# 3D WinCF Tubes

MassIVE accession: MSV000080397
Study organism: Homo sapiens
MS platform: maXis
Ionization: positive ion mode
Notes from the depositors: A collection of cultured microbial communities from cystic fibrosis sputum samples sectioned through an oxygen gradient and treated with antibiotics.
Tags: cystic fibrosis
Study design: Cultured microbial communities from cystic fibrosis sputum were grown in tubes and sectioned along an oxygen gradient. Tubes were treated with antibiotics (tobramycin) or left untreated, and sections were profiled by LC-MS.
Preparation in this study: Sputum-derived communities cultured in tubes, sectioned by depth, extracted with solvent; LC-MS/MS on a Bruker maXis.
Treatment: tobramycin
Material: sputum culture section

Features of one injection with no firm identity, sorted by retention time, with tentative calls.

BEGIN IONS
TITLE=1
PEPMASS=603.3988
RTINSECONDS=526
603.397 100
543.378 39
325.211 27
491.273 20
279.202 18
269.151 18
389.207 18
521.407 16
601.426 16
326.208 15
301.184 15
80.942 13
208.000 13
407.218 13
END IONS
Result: Precursor loses C2H4O2 to 543.378. No confident formula. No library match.

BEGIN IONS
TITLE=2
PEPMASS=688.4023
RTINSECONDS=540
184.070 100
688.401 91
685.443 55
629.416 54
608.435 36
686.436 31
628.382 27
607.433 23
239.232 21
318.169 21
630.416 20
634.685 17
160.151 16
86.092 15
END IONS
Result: Precursor loses C2H4O2 to 628.382, HPO3 to 608.435. No confident formula. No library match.

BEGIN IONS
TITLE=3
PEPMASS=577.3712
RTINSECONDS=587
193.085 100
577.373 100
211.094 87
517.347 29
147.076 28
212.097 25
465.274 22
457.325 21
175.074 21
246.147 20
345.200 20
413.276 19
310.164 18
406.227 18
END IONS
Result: Precursor loses C2H4O2 to 517.347. No confident formula. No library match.
